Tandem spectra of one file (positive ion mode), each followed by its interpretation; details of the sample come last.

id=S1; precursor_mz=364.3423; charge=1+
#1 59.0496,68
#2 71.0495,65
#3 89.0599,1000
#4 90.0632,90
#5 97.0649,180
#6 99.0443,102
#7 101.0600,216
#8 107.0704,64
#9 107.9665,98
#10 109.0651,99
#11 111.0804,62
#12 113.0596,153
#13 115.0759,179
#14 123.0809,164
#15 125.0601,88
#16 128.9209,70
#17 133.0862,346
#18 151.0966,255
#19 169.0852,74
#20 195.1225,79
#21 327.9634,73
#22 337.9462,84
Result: Tentatively 2-[2-(2-tetradecoxyethoxy)ethoxy]ethanol, CCCCCCCCCCCCCCOCCOCCOCCO or a related isomer (C20H42O4, [M+NH4]+). Likely class: Organooxygen compounds. RT 6.4 min.
Peak assignments: 59.0496 C3H7O+; 71.0495 C4H7O+; 97.0649 C6H9O+; 99.0443 C5H7O2+; 101.0600 C5H9O2+; 107.0704 C4H11O3+; 109.0651 C7H9O+; 111.0804 C7H11O+; 113.0596 C6H9O2+; 115.0759 C6H11O2+; 151.0966 C6H15O4+
Candidates for C20H42O4 [M+NH4]+, with the chance of each: 33% 2-[2-(2-tetradecoxyethoxy)ethoxy]ethanol, CCCCCCCCCCCCCCOCCOCCOCCO; 67% other

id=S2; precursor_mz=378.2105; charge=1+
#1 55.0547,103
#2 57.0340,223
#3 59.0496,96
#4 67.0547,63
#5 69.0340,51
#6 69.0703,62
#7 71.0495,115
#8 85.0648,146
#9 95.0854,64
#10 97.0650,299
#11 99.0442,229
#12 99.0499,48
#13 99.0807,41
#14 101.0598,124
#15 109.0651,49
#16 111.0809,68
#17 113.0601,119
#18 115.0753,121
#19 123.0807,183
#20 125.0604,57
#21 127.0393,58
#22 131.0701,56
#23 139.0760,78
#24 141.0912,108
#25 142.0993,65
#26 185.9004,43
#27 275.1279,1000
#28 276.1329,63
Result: By mass alone: 141.0912 C8H13O2+, 139.0760 C8H11O2+, 127.0393 C6H7O3+, 125.0604 C7H9O2+, 113.0601 C6H9O2+, 111.0809 C7H11O+, 101.0598 C5H9O2+, 99.0442 C5H7O2+, 97.0650 C6H9O+, 95.0854 C7H11+, 85.0648 C5H9O+, 71.0495 C4H7O+, 69.0703 C5H9+, 69.0340 C4H5O+, 67.0547 C5H7+, 59.0496 C3H7O+, 57.0340 C3H5O+, 55.0547 C4H7+. RT 5.3 min.

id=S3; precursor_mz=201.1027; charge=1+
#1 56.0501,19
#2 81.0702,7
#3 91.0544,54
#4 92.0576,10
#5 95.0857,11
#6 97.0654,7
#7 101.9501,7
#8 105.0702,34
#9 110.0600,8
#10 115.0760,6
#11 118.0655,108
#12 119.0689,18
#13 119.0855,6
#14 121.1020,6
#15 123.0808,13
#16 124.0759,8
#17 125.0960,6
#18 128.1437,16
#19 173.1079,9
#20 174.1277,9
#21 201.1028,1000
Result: C12H13N2O+; most likely C12H12N2O as [M+H]+. No structure assigned. RT 3.8 min.
Peak assignments: 56.0501 C3H6N+; 81.0702 C6H9+; 91.0544 C7H7+; 97.0654 C6H9O+; 105.0702 C8H9+; 110.0600 C6H8NO+; 118.0655 C8H8N+; 119.0855 C9H11+; 124.0759 C7H10NO+; 173.1079 C11H13N2+; 201.1028 C12H13N2O+ precursor
Candidates for C12H12N2O [M+H]+, with the chance of each: 38% 4-benzylidene-2-ethyl-1H-imidazol-5-one, CCC1=NC(=Cc2ccccc2)C(=O)N1; 62% other

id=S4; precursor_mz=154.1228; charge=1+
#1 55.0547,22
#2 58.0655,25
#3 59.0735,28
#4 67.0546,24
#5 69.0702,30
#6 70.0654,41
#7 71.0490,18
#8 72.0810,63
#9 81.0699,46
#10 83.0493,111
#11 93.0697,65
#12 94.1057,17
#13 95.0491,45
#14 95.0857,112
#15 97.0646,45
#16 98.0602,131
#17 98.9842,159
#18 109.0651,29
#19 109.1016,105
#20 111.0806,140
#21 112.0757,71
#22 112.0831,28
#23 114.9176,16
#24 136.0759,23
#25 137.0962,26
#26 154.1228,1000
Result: The ion is C9H16NO+. RT 3.1 min.
Peak assignments: 55.0547 C4H7+; 58.0655 C3H8N+; 67.0546 C5H7+; 69.0702 C5H9+; 70.0654 C4H8N+; 71.0490 C4H7O+; 72.0810 C4H10N+; 81.0699 C6H9+; 83.0493 C5H7O+; 93.0697 C7H9+; 95.0491 C6H7O+; 95.0857 C7H11+; 97.0646 C6H9O+; 98.0602 C5H8NO+; 109.0651 C7H9O+; 109.1016 C8H13+; 111.0806 C7H11O+; 112.0757 C6H10NO+; 137.0962 C9H13O+; 154.1228 C9H16NO+ precursor

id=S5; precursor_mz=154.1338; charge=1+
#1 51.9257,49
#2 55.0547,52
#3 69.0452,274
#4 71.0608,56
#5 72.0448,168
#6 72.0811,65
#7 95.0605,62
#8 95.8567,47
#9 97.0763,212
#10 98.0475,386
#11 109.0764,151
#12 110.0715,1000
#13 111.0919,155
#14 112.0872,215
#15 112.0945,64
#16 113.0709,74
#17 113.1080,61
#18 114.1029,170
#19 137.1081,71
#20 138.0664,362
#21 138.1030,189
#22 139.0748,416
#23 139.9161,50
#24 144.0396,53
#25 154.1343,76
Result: C8H16N3+; most likely C8H15N3 as [M+H]+. No structure assigned. RT 9.8 min.
Peak assignments: 55.0547 C4H7+; 69.0452 C3H5N2+; 71.0608 C3H7N2+; 72.0811 C4H10N+; 95.0605 C5H7N2+; 97.0763 C5H9N2+; 109.0764 C6H9N2+; 110.0715 C5H8N3+; 111.0919 C6H11N2+; 112.0872 C5H10N3+; 113.1080 C6H13N2+; 114.1029 C5H12N3+; 137.1081 C8H13N2+; 138.1030 C7H12N3+; 154.1343 C8H16N3+ precursor

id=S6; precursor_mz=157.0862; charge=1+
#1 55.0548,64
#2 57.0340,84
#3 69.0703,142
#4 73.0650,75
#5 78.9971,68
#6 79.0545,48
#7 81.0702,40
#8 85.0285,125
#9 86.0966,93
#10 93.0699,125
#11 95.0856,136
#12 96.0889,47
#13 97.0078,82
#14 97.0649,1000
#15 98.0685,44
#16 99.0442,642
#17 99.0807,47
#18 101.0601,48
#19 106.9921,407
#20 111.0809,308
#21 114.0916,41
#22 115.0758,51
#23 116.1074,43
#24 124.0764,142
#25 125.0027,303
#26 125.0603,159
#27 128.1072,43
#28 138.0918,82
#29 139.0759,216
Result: C8H13O3+; most likely C8H12O3 as [M+H]+. No structure assigned. RT 2.3 min.
Peak assignments: 55.0548 C4H7+; 57.0340 C3H5O+; 69.0703 C5H9+; 73.0650 C4H9O+; 79.0545 C6H7+; 81.0702 C6H9+; 85.0285 C4H5O2+; 93.0699 C7H9+; 95.0856 C7H11+; 97.0649 C6H9O+; 99.0442 C5H7O2+; 99.0807 C6H11O+; 101.0601 C5H9O2+; 111.0809 C7H11O+; 115.0758 C6H11O2+; 125.0603 C7H9O2+; 139.0759 C8H11O2+
Candidates for C8H12O3 [M+H]+, with the chance of each: 6% octane-2,4,7-trione, CC(=O)CCC(=O)CC(C)=O; 4% octane-2,5,6-trione, CCC(=O)C(=O)CCC(C)=O; 90% other

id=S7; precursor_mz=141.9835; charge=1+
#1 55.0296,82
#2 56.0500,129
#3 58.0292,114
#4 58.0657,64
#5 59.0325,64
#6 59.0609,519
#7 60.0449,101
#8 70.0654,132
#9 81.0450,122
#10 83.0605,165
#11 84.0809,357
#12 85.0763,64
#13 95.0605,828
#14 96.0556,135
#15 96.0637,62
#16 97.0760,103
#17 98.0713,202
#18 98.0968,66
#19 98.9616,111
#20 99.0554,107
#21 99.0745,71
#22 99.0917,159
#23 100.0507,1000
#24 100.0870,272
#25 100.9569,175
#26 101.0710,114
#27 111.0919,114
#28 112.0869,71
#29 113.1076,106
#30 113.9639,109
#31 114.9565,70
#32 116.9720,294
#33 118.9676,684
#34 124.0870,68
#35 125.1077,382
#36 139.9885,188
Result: Unknown. RT 8.7 min.

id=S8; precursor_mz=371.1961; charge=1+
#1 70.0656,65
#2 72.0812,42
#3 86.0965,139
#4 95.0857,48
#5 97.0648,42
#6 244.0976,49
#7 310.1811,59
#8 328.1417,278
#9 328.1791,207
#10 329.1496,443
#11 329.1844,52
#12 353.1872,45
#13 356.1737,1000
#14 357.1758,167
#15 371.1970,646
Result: Mass differences fit C3H6 to 329.1496. Ranked ion formulas (unconfirmed): C21H27N2O4+ (score 0.72, explains 81%). If right, neutral C21H26N2O4, [M+H]+. If C21H27N2O4+: fragments: 353.1872 C21H25N2O3+, 329.1496 C18H21N2O4+, 310.1811 C20H24NO2+, 244.0976 C14H14NO3+, 97.0648 C6H9O+, 95.0857 C7H11+, 86.0965 C5H12N+, 72.0812 C4H10N+, 70.0656 C4H8N+. RT 3.3 min.

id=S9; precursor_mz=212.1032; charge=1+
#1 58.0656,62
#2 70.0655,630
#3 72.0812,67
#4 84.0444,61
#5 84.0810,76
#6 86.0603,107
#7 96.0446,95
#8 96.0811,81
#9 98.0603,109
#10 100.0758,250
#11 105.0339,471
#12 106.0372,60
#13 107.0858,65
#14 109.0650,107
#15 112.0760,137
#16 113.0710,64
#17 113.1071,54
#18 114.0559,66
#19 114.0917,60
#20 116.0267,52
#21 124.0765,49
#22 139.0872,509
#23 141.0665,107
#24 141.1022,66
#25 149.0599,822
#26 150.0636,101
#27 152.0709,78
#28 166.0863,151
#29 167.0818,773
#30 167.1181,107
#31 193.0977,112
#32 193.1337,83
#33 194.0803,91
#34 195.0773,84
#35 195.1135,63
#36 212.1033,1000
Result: C9H14N3O3+; most likely C9H13N3O3 as [M+H]+. No structure assigned. RT 0.9 min.
Peak assignments: 58.0656 C3H8N+; 70.0655 C4H8N+; 72.0812 C4H10N+; 84.0444 C4H6NO+; 84.0810 C5H10N+; 86.0603 C4H8NO+; 96.0446 C5H6NO+; 96.0811 C6H10N+; 98.0603 C5H8NO+; 100.0758 C5H10NO+; 105.0339 C7H5O+; 107.0858 C8H11+; 109.0650 C7H9O+; 112.0760 C6H10NO+; 113.0710 C5H9N2O+; 113.1071 C6H13N2+; 114.0559 C5H8NO2+; 114.0917 C6H12NO+; 124.0765 C7H10NO+; 139.0872 C7H11N2O+; 141.0665 C6H9N2O2+; 141.1022 C7H13N2O+; 152.0709 C8H10NO2+; 167.0818 C8H11N2O2+; 195.0773 C9H11N2O3+; 212.1033 C9H14N3O3+ precursor

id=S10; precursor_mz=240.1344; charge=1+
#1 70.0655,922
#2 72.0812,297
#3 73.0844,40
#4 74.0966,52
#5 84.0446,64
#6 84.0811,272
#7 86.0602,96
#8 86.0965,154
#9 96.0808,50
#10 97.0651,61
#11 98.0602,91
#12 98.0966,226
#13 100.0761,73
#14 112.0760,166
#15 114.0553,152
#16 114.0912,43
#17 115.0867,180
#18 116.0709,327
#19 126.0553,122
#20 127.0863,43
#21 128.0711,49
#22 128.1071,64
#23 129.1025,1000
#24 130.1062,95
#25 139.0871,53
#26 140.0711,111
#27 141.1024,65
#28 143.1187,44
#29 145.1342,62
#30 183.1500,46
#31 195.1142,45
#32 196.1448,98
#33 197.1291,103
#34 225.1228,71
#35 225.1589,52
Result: C11H18N3O3+; most likely C11H17N3O3 as [M+H]+. No structure assigned. A better scan would help confirm this. RT 0.8 min.
Peak assignments: 70.0655 C4H8N+; 72.0812 C4H10N+; 74.0966 C4H12N+; 84.0446 C4H6NO+; 84.0811 C5H10N+; 86.0602 C4H8NO+; 86.0965 C5H12N+; 96.0808 C6H10N+; 97.0651 C6H9O+; 98.0602 C5H8NO+; 98.0966 C6H12N+; 100.0761 C5H10NO+; 112.0760 C6H10NO+; 114.0553 C5H8NO2+; 114.0912 C6H12NO+; 115.0867 C5H11N2O+; 116.0709 C5H10NO2+; 126.0553 C6H8NO2+; 127.0863 C6H11N2O+; 128.0711 C6H10NO2+; 128.1071 C7H14NO+; 129.1025 C6H13N2O+; 139.0871 C7H11N2O+; 140.0711 C7H10NO2+; 141.1024 C7H13N2O+; 143.1187 C7H15N2O+; 196.1448 C10H18N3O+; 197.1291 C10H17N2O2+
Candidates for C11H17N3O3 [M+H]+, with the chance of each: 19% O=C1CCC(C(=O)NCC(=O)N2CCCC2)N1; 81% other

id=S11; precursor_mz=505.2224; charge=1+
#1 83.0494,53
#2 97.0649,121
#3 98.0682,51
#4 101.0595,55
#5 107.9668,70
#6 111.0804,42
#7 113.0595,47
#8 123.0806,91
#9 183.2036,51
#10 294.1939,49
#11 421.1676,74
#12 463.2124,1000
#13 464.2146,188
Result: Mass differences fit C2H2O to 463.2124. By mass alone: 97.0649 C6H9O+, 83.0494 C5H7O+. Ranked ion formulas (unconfirmed): C22H37N2O9S+ (score 0.25, explains 79%). RT 5.0 min.

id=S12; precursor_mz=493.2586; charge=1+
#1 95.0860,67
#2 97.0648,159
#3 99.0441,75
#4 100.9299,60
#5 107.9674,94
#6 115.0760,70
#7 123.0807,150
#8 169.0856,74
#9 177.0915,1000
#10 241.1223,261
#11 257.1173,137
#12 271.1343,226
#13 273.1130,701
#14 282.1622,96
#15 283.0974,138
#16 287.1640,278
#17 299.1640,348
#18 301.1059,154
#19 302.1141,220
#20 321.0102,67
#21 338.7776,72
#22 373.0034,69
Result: Ion formula probably C30H37O6+. A better scan would help confirm this. RT 7.5 min.
Peak assignments: 95.0860 C7H11+; 97.0648 C6H9O+; 99.0441 C5H7O2+; 115.0760 C6H11O2+; 169.0856 C9H13O3+; 177.0915 C11H13O2+; 241.1223 C16H17O2+; 257.1173 C16H17O3+; 271.1343 C17H19O3+; 273.1130 C16H17O4+; 283.0974 C17H15O4+; 287.1640 C18H23O3+; 299.1640 C19H23O3+

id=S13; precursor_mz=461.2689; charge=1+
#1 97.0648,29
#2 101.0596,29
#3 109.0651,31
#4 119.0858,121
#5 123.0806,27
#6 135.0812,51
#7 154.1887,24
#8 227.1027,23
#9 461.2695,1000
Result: Ranked ion formulas (unconfirmed): C30H37O4+ (score 0.82, explains 80%); C22H41N2O6S+ (score 0.18, explains 90%). If right, neutral C30H36O4, [M+H]+. If C30H37O4+: peaks explained: 135.0812 C9H11O+, 119.0858 C9H11+, 109.0651 C7H9O+, 101.0596 C5H9O2+, 97.0648 C6H9O+. RT 6.2 min.

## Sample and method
Organism or sample type: Homo sapiens
Instrument: Q Exactive
Study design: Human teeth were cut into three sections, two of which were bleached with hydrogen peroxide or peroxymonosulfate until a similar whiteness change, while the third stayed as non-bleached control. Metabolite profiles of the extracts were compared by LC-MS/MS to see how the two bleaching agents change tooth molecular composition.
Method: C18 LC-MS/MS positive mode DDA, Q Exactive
Treatment: peroxymonosulfate bleaching
Material: tooth crown (enamel and dentin)
Data set: phase 3 300 human teeth samples
MassIVE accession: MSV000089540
